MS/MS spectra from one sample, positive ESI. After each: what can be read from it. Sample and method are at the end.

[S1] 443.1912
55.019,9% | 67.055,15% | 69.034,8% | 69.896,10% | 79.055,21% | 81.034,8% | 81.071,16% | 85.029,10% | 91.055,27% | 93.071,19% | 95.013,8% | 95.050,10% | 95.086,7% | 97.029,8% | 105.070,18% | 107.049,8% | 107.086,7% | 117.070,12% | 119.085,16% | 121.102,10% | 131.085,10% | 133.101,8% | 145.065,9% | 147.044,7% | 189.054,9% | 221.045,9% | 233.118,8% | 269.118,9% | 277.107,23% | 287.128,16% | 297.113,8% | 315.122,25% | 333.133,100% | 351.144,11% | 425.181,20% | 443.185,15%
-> Ion C21H31O10+, likely [M+H]+ of C21H30O10; structure open. Confidence 0.87. Energy setting: 27.5.
Fragment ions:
- 55.019 C3H3O+
- 67.055 C5H7+
- 69.034 C4H5O+
- 79.055 C6H7+
- 81.034 C5H5O+
- 81.071 C6H9+
- 85.029 C4H5O2+
- 91.055 C7H7+
- 93.071 C7H9+
- 95.013 C5H3O2+
- 95.050 C6H7O+
- 95.086 C7H11+
- 97.029 C5H5O2+
- 105.070 C8H9+
- 107.049 C7H7O+
- 107.086 C8H11+
- 117.070 C9H9+
- 119.085 C9H11+
- 121.102 C9H13+
- 131.085 C10H11+
- 133.101 C10H13+
- 145.065 C10H9O+
- 147.044 C9H7O2+
- 189.054 C11H9O3+
- 221.045 C11H9O5+
- 233.118 C14H17O3+
- 277.107 C15H17O5+
- 297.113 C18H17O4+
- 315.122 C18H19O5+
- 333.133 C18H21O6+
- 351.144 C18H23O7+
- 425.181 C21H29O9+

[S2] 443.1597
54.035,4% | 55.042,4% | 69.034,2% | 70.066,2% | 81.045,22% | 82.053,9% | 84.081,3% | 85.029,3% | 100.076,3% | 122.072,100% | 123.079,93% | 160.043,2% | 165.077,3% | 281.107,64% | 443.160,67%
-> Best ion formula, uncertain: C18H27N4O7S+. Confidence 0.67. Energy setting: 27.5.
Fragment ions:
- 81.045 C4H5N2+
- 122.072 C6H8N3+
- 123.079 C6H9N3+•
- 281.107 C12H17N4O2S+
- 443.160 C18H27N4O7S+ precursor
Ranked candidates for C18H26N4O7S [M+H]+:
- Cc1ncc(Cn2c(C)c(CCOC3OC(CO)C(O)C(O)C3O)sc2=O)c(N)n1 (in silico), p=17%
- something else, p=83%

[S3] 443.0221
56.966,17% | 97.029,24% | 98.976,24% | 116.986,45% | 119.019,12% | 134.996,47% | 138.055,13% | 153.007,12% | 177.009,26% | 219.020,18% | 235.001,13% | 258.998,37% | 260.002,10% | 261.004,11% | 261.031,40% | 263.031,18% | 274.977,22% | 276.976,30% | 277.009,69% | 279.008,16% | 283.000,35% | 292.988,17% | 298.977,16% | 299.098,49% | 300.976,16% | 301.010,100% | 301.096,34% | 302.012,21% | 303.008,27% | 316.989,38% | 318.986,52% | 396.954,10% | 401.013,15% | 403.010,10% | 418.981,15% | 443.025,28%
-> Fragments with one fitting formula: 138.055 C7H8NO2+, 97.029 C5H5O2+. Energy setting: 27.5.

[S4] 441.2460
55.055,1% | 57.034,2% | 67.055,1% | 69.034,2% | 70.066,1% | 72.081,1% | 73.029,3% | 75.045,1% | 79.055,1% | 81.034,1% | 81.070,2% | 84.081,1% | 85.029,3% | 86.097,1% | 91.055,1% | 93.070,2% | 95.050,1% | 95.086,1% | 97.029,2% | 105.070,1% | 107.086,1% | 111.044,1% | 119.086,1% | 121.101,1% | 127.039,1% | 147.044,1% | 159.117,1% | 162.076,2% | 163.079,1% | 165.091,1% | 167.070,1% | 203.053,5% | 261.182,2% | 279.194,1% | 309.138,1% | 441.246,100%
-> Precursor loses C6H10O5 to 279.194, C6H12O6 to 261.182. Fragments with one fitting formula: 165.091 C10H13O2+, 159.117 C12H15+, 127.039 C6H7O3+, 121.101 C9H13+, 119.086 C9H11+, 111.044 C6H7O2+, 107.086 C8H11+, 105.070 C8H9+, 97.029 C5H5O2+, 95.086 C7H11+, 95.050 C6H7O+, 93.070 C7H9+, 91.055 C7H7+, 85.029 C4H5O2+, 81.070 C6H9+, 75.045 C3H7O2+, 72.081 C4H10N+. Energy setting: 27.5.

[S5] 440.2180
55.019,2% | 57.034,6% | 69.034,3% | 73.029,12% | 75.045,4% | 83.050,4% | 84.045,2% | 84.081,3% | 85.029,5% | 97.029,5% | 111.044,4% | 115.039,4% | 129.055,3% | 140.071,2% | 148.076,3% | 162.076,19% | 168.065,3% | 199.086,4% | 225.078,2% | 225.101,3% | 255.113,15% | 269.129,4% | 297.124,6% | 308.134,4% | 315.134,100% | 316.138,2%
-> Best ion formula, uncertain: C24H30N3O5+. Confidence 0.69. Energy setting: 27.5.
Fragment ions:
- 57.034 C3H5O+
- 73.029 C3H5O2+
- 75.045 C3H7O2+
- 83.050 C5H7O+
- 85.029 C4H5O2+
- 97.029 C5H5O2+
- 111.044 C6H7O2+
- 162.076 C6H12NO4+
- 255.113 C15H15N2O2+
- 297.124 C17H17N2O3+
- 315.134 C17H19N2O4+

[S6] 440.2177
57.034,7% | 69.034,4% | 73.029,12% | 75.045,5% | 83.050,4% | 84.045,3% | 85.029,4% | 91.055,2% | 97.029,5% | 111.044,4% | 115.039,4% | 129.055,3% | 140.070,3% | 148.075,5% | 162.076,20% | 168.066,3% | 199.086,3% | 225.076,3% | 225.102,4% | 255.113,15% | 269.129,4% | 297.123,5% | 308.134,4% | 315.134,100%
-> Best ion formula, uncertain: C24H30N3O5+. Confidence 0.69. Energy setting: 27.5.
Fragment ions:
- 57.034 C3H5O+
- 69.034 C4H5O+
- 73.029 C3H5O2+
- 75.045 C3H7O2+
- 85.029 C4H5O2+
- 97.029 C5H5O2+
- 111.044 C6H7O2+
- 115.039 C5H7O3+
- 148.075 C9H10NO+
- 162.076 C6H12NO4+
- 255.113 C15H15N2O2+
- 269.129 C16H17N2O2+
- 297.123 C17H17N2O3+
- 315.134 C17H19N2O4+

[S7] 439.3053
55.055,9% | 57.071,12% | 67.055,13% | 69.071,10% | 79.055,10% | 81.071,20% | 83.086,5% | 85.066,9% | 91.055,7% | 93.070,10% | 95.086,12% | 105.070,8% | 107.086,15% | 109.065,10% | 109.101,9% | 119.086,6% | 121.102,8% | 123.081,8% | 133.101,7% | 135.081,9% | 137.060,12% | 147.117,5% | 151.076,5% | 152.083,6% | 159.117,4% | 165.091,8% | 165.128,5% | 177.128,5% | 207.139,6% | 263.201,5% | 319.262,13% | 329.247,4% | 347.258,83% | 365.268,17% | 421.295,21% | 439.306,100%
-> Ion C25H43O6+, likely [M+H]+ of C25H42O6; structure open. Confidence 0.75. Energy setting: 27.5.
Fragment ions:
- 55.055 C4H7+
- 57.071 C4H9+
- 67.055 C5H7+
- 69.071 C5H9+
- 79.055 C6H7+
- 81.071 C6H9+
- 83.086 C6H11+
- 85.066 C5H9O+
- 91.055 C7H7+
- 93.070 C7H9+
- 95.086 C7H11+
- 105.070 C8H9+
- 107.086 C8H11+
- 109.065 C7H9O+
- 109.101 C8H13+
- 119.086 C9H11+
- 121.102 C9H13+
- 123.081 C8H11O+
- 133.101 C10H13+
- 135.081 C9H11O+
- 137.060 C8H9O2+
- 147.117 C11H15+
- 151.076 C9H11O2+
- 159.117 C12H15+
- 165.091 C10H13O2+
- 165.128 C11H17O+
- 177.128 C12H17O+
- 207.139 C13H19O2+
- 263.201 C17H27O2+
- 329.247 C22H33O2+
- 347.258 C22H35O3+
- 365.268 C22H37O4+
- 421.295 C25H41O5+
- 439.306 C25H43O6+ precursor

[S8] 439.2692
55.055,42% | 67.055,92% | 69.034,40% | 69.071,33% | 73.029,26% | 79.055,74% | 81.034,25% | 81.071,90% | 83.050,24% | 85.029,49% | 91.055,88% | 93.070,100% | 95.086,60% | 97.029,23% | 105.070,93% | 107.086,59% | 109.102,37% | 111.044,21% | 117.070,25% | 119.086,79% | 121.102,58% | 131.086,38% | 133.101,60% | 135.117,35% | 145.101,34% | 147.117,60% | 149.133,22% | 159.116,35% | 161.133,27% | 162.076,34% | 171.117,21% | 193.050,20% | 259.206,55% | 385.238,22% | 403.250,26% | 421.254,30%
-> Ion C24H39O7+, likely [M+H]+ of C24H38O7; structure open. Confidence 0.83. Energy setting: 27.5.
Fragment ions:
- 55.055 C4H7+
- 67.055 C5H7+
- 69.034 C4H5O+
- 69.071 C5H9+
- 73.029 C3H5O2+
- 79.055 C6H7+
- 81.034 C5H5O+
- 81.071 C6H9+
- 83.050 C5H7O+
- 85.029 C4H5O2+
- 91.055 C7H7+
- 93.070 C7H9+
- 95.086 C7H11+
- 97.029 C5H5O2+
- 105.070 C8H9+
- 107.086 C8H11+
- 109.102 C8H13+
- 111.044 C6H7O2+
- 117.070 C9H9+
- 119.086 C9H11+
- 121.102 C9H13+
- 131.086 C10H11+
- 133.101 C10H13+
- 135.117 C10H15+
- 145.101 C11H13+
- 147.117 C11H15+
- 149.133 C11H17+
- 159.116 C12H15+
- 161.133 C12H17+
- 171.117 C13H15+
- 193.050 C10H9O4+
- 259.206 C18H27O+
- 385.238 C24H33O4+

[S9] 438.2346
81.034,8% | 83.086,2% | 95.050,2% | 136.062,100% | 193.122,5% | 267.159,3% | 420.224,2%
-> Ion C20H32N5O6+, likely [M+H]+ of C20H31N5O6; structure open. Confidence 0.83. Energy setting: 27.5.
Fragment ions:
- 81.034 C5H5O+
- 136.062 C5H6N5+
- 193.122 C12H17O2+

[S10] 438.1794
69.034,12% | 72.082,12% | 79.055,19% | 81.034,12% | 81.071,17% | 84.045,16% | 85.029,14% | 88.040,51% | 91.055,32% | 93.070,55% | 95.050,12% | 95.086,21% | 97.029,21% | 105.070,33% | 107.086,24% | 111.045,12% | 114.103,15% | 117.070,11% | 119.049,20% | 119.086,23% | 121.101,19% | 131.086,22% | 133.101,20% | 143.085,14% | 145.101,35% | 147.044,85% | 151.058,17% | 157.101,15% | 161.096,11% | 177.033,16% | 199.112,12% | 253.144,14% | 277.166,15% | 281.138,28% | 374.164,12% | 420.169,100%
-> Tentative formulas, best first: C18H32NO9S+ (score 0.48, explains 89%). Precursor loses H2O to 420.169, CH2O2 + H2O to 374.164. Fragments with one fitting formula: 157.101 C12H13+, 145.101 C11H13+, 143.085 C11H11+, 133.101 C10H13+, 131.086 C10H11+, 121.101 C9H13+, 119.086 C9H11+, 117.070 C9H9+, 114.103 C5H12N3+, 111.045 C6H7O2+, 107.086 C8H11+, 105.070 C8H9+, 97.029 C5H5O2+, 95.086 C7H11+, 95.050 C6H7O+, 93.070 C7H9+, 91.055 C7H7+, 88.040 C3H6NO2+, 81.034 C5H5O+. Energy setting: 27.5.

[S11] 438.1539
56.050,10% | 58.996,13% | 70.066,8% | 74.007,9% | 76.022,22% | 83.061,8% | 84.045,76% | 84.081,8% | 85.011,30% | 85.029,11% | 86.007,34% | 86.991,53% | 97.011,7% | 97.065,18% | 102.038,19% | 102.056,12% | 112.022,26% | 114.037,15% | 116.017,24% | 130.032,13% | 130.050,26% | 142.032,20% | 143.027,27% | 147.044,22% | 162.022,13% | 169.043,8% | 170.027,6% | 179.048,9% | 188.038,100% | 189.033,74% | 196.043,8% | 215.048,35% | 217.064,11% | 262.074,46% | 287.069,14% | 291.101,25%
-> Ion C16H28N3O9S+, likely [M+H]+ of C16H27N3O9S; structure open. Confidence 0.75. Energy setting: 27.5.
Fragment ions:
- 56.050 C3H6N+
- 58.996 C2H3S+
- 70.066 C4H8N+
- 74.007 C2H4NS+
- 76.022 C2H6NS+
- 83.061 C4H7N2+
- 84.045 C4H6NO+
- 84.081 C5H10N+
- 85.011 C4H5S+
- 85.029 C4H5O2+
- 86.007 C3H4NS+
- 86.991 C3H3OS+
- 97.011 C5H5S+
- 97.065 C6H9O+
- 102.038 C4H8NS+
- 102.056 C4H8NO2+
- 112.022 C5H6NS+
- 114.037 C5H8NS+
- 116.017 C4H6NOS+
- 130.032 C5H8NOS+
- 130.050 C5H8NO3+
- 142.032 C6H8NOS+
- 143.027 C5H7N2OS+
- 147.044 C9H7O2+
- 162.022 C5H8NO3S+
- 169.043 C7H9N2OS+
- 170.027 C7H8NO2S+
- 188.038 C7H10NO3S+
- 196.043 C9H10NO2S+
- 262.074 C10H16NO5S+
- 287.069 C11H15N2O5S+
- 291.101 C11H19N2O5S+

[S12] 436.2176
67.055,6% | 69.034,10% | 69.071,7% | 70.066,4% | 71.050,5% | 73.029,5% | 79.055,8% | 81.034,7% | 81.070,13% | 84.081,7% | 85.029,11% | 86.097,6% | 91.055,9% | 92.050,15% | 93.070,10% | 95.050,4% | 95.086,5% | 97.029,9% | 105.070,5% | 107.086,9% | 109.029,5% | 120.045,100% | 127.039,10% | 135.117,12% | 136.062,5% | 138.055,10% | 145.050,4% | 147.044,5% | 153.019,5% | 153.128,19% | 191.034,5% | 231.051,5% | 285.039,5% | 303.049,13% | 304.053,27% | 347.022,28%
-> Best ion formula, uncertain: C19H34NO10+. Confidence 0.82. Energy setting: 27.5.
Fragment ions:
- 67.055 C5H7+
- 69.034 C4H5O+
- 69.071 C5H9+
- 71.050 C4H7O+
- 73.029 C3H5O2+
- 79.055 C6H7+
- 81.034 C5H5O+
- 81.070 C6H9+
- 85.029 C4H5O2+
- 91.055 C7H7+
- 93.070 C7H9+
- 95.050 C6H7O+
- 95.086 C7H11+
- 97.029 C5H5O2+
- 105.070 C8H9+
- 107.086 C8H11+
- 109.029 C6H5O2+
- 127.039 C6H7O3+
- 135.117 C10H15+
- 145.050 C6H9O4+
- 147.044 C9H7O2+
- 153.019 C7H5O4+
- 153.128 C10H17O+
- 191.034 C10H7O4+
- 231.051 C9H11O7+

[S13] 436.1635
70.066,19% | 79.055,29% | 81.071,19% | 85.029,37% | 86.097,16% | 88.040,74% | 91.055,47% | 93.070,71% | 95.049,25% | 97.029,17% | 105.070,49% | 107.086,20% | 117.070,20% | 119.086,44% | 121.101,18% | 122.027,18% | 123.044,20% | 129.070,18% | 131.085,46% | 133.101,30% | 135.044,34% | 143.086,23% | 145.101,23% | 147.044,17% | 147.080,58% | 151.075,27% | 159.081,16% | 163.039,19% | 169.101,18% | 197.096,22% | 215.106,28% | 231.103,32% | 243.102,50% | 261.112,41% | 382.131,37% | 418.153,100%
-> Precursor loses H2O to 418.153, 3 H2O to 382.131. Fragments with one fitting formula: 169.101 C13H13+, 145.101 C11H13+, 143.086 C11H11+, 133.101 C10H13+, 131.085 C10H11+, 129.070 C10H9+, 123.044 C7H7O2+, 121.101 C9H13+, 119.086 C9H11+, 117.070 C9H9+, 107.086 C8H11+, 105.070 C8H9+, 97.029 C5H5O2+, 95.049 C6H7O+, 93.070 C7H9+, 91.055 C7H7+, 86.097 C5H12N+. Energy setting: 27.5.

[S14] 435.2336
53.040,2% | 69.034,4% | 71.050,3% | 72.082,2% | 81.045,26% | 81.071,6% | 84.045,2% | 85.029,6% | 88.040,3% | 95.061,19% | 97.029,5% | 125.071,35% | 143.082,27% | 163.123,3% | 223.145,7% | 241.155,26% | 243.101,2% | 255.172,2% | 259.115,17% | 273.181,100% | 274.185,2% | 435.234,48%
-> Best ion formula, uncertain: C19H35N2O9+. Confidence 0.65. Energy setting: 27.5.
Fragment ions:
- 69.034 C4H5O+
- 81.045 C4H5N2+
- 81.071 C6H9+
- 85.029 C4H5O2+
- 95.061 C5H7N2+
- 97.029 C5H5O2+
- 125.071 C6H9N2O+
- 143.082 C6H11N2O2+
- 223.145 C12H19N2O2+
- 241.155 C12H21N2O3+
- 273.181 C13H25N2O4+
- 435.234 C19H35N2O9+ precursor

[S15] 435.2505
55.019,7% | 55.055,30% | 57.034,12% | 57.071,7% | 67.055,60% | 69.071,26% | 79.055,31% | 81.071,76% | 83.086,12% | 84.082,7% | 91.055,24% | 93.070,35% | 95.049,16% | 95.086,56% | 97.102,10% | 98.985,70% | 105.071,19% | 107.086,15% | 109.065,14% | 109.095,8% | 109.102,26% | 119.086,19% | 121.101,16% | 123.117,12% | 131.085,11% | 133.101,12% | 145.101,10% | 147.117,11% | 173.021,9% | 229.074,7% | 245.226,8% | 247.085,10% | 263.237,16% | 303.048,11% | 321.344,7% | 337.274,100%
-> Precursor loses H3PO4 to 337.274. Fragments with one fitting formula: 147.117 C11H15+, 133.101 C10H13+, 131.085 C10H11+, 123.117 C9H15+, 121.101 C9H13+, 119.086 C9H11+, 109.102 C8H13+, 109.065 C7H9O+, 107.086 C8H11+, 97.102 C7H13+, 95.086 C7H11+, 95.049 C6H7O+, 93.070 C7H9+, 79.055 C6H7+. Energy setting: 27.5.

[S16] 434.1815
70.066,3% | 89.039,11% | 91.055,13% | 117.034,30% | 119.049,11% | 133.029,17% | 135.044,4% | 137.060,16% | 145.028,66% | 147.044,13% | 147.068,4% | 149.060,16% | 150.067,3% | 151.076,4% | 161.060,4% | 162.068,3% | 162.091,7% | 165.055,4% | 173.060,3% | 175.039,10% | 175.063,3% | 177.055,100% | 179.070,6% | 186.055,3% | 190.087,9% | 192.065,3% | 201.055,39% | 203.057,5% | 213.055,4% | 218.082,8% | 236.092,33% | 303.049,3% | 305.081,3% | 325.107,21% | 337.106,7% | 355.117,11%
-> Best ion formula, uncertain: C22H28NO8+. Confidence 0.77. Energy setting: 27.5.
Fragment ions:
- 89.039 C7H5+
- 91.055 C7H7+
- 117.034 C8H5O+
- 119.049 C8H7O+
- 133.029 C8H5O2+
- 135.044 C8H7O2+
- 137.060 C8H9O2+
- 145.028 C9H5O2+
- 147.044 C9H7O2+
- 149.060 C9H9O2+
- 161.060 C10H9O2+
- 162.091 C10H12NO+
- 175.039 C10H7O3+
- 177.055 C10H9O3+
- 179.070 C10H11O3+
- 190.087 C11H12NO2+
- 201.055 C12H9O3+
- 218.082 C12H12NO3+
- 236.092 C12H14NO4+
- 325.107 C19H17O5+
- 355.117 C20H19O6+

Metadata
Organism listed for the study: Albizia julibrissin
Mass spectrometer: Q Exactive
Project: Reference metabolome of Albizia julibrissin, several tissues, redundant spectra removed
